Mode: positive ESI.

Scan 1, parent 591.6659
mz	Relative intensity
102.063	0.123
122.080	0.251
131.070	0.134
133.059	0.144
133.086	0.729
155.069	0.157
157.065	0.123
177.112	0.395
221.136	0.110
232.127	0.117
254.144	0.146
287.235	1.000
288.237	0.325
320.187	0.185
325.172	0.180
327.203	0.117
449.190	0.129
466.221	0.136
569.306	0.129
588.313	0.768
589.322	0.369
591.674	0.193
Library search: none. No confident formula. Low-mass fragments fit 122.080 C4H12NO3+. tR 384 s.

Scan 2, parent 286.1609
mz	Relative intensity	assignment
95.085	0.339	C7H11+ loss of C7H13NO5
97.064	0.437	C6H9O+ loss of C8H15NO4
98.022	0.155	C4H4NO2+ loss of C10H20O3
99.007	0.240	C4H3O3+ loss of C10H21NO2
103.054	0.185	C8H7+ loss of C6H17NO5
105.033	0.127	C7H5O+ loss of C7H19NO4
105.068	0.474	C8H9+ loss of C6H15NO5
107.085	0.238	C8H11+ loss of C6H13NO5
109.100	0.282	C8H13+ loss of C6H11NO5
111.079	0.173	C7H11O+ loss of C7H13NO4
111.117	0.121	C8H15+ loss of C6H9NO5
116.032	0.165	C4H6NO3+ loss of C10H18O2
120.046	0.173
131.048	0.278	C9H7O+ loss of C5H17NO4
133.060	0.494
135.117	0.716	C10H15+ loss of C4H9NO5
153.126	0.335	C10H17O+ loss of C4H7NO4
156.080	0.139	C11H10N+ loss of C3H14O5
185.987	0.133
238.087	1.000
239.090	0.230
284.091	0.246
Best ion formula, uncertain: C14H24NO5+. Another ion of the same compound would help confirm this. Estimated probability 0.60. tR 391 s.

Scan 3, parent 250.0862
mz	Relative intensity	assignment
103.053	0.224	C8H7+ loss of C5H9NO2S
105.000	0.227	C3H5O2S+ loss of C10H11N
105.069	0.653	C8H9+ loss of C5H7NO2S
112.020	1.000	C5H6NS+ loss of C8H10O2
117.058	0.215
117.068	0.218	C9H9+ loss of C4H7NO2S
118.063	0.159	C8H8N+ loss of C5H8O2S
119.084	0.556	C9H11+ loss of C4H5NO2S
120.080	0.297	C8H10N+ loss of C5H6O2S
126.036	0.185	C6H8NS+ loss of C7H8O2
128.061	0.565
129.069	0.449	C10H9+ loss of C3H7NO2S
130.064	0.867	C9H8N+ loss of C4H8O2S
131.072	0.798
144.080	0.286	C10H10N+ loss of C3H6O2S
145.087	0.151
146.095	0.401	C10H12N+ loss of C3H4O2S
156.081	0.166	C11H10N+ loss of C2H6O2S
158.028	0.141
161.043	0.214	C10H9S+ loss of C3H7NO2
170.096	0.156	C12H12N+ loss of CH4O2S
204.085	0.201	C12H14NS+ loss of CH2O2
Likely formula C13H15NO2S ([M+H]+, ion C13H16NO2S+). Estimated probability 0.87. tR 398 s.

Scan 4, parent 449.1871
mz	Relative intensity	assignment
97.027	0.181	C5H5O2+
123.007	0.141
133.064	0.077	C9H9O+
140.034	0.128	C6H6NO3+
149.059	0.112	C9H9O2+
158.045	0.102	C6H8NO4+
159.044	0.525	C10H7O2+
173.060	0.072	C11H9O2+
176.071	0.071	C10H10NO2+
177.055	0.085	C10H9O3+
197.096	0.090	C14H13O+
208.097	0.069	C11H14NO3+
215.107	1.000	C14H15O2+
216.111	0.144
217.082	0.155
232.133	0.624	C14H18NO2+
233.118	0.308	C14H17O3+
250.144	0.353	C14H20NO3+ loss of C8H9NO5
372.145	0.126	C20H22NO6+ loss of C2H7NO2
390.155	0.210	C20H24NO7+ loss of C2H5NO
407.181	0.111	C20H27N2O7+ loss of C2H2O
449.192	0.719	C22H29N2O8+ (precursor)
Tentatively CC(=O)NC1CC(=O)OC1C(O)C(=O)NC(CC(C)C)C1Cc2cccc(O)c2C(=O)O1 or a related isomer (C22H28N2O8, [M+H]+). Estimated probability 0.52. tR 412 s.
Ranked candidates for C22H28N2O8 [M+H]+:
- CC(=O)NC1CC(=O)OC1C(O)C(=O)NC(CC(C)C)C1Cc2cccc(O)c2C(=O)O1 (42%)
- something else (58%)

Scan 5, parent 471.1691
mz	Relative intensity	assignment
120.078	0.007
128.070	0.016	C6H10NO2+
133.085	0.009
157.065	0.012
170.082	0.016
173.060	0.045	C11H9O2+
194.042	0.013
201.055	0.108	C12H9O3+
202.057	0.016
215.106	0.015	C14H15O2+
216.111	0.007
232.133	0.012
250.146	0.007
272.126	0.035
287.057	0.007
300.121	0.008
362.089	0.007
412.137	0.333
413.141	0.070
414.142	0.012
449.190	0.015
471.174	1.000	C22H28N2NaO8+ (precursor)
Tentatively CC(=O)NC1CC(=O)OC1C(O)C(=O)NC(CC(C)C)C1Cc2cccc(O)c2C(=O)O1 (C22H28N2O8, [M+Na]+). Estimated probability 0.64. tR 413 s.
Ranked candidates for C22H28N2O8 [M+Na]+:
- CC(=O)NC1CC(=O)OC1C(O)C(=O)NC(CC(C)C)C1Cc2cccc(O)c2C(=O)O1 (64%)
- something else (36%)

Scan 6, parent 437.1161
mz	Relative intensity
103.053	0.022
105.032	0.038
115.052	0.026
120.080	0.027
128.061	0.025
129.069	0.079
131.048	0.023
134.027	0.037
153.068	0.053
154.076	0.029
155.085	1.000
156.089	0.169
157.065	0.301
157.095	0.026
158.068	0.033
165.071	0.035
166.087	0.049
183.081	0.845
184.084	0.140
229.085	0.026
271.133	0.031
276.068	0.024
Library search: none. Formula candidates: C19H21N2O10+ 0.20; C20H25N2O5S2+ 0.09. tR 415 s.

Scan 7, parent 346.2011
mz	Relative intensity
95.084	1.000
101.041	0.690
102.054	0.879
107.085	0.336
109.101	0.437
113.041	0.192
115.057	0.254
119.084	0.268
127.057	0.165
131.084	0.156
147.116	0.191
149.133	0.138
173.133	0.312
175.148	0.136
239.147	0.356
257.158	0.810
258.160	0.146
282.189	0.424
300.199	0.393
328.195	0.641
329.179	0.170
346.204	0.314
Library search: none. Formula candidates: C17H32NO4S+ 0.57. Top candidate: [M+H]+ of C17H31NO4S. If C17H32NO4S+: fragments: 329.179 C17H29O4S+, 328.195 C17H30NO3S+, 300.199 C16H30NO2S+, 282.189 C16H28NOS+, 257.158 C14H25O2S+, 239.147 C14H23OS+, 175.148 C13H19+, 149.133 C11H17+, 147.116 C11H15+, 131.084 C10H11+, 127.057 C7H11S+, 119.084 C9H11+, 115.057 C6H11S+, 113.041 C6H9S+, 109.101 C8H13+, 107.085 C8H11+, 102.054 C4H8NO2+, 101.041 C5H9S+, 95.084 C7H11+. tR 417 s.

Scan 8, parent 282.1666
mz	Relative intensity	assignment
95.087	0.180
97.063	0.405	C6H9O+ loss of C9H15NO3
99.006	0.344	C4H3O3+ loss of C11H21NO
105.032	0.214	C7H5O+ loss of C8H19NO3
105.068	0.259	C8H9+ loss of C7H15NO4
107.085	0.494	C8H11+ loss of C7H13NO4
111.006	0.307	C5H3O3+ loss of C10H21NO
112.074	0.191	C6H10NO+ loss of C9H14O3
115.053	0.266	C9H7+ loss of C6H17NO4
120.083	0.217
123.118	0.191	C9H15+ loss of C6H9NO4
127.039	0.221	C6H7O3+ loss of C9H17NO
131.046	0.229
133.100	0.180	C10H13+ loss of C5H11NO4
167.142	0.273	C11H19O+ loss of C4H5NO3
169.048	0.195	C8H9O4+ loss of C7H15N
191.087	0.419
192.093	1.000
201.045	0.247
204.092	0.195
220.089	0.756
272.030	0.513
Best ion formula, uncertain: C15H24NO4+. Estimated probability 0.65. tR 425 s.

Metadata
Sample origin: Photorhabdus or Xenorhabdus
Mass spectrometer: impact
Preparation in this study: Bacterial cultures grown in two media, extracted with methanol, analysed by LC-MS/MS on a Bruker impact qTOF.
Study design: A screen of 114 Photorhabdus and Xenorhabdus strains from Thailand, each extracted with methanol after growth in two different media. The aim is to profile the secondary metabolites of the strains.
This injection: method: Bruker impact qTOF LC-MS/MS; material: bacterial culture extract; extract: methanol
Project: PhotoXeno Thai screen
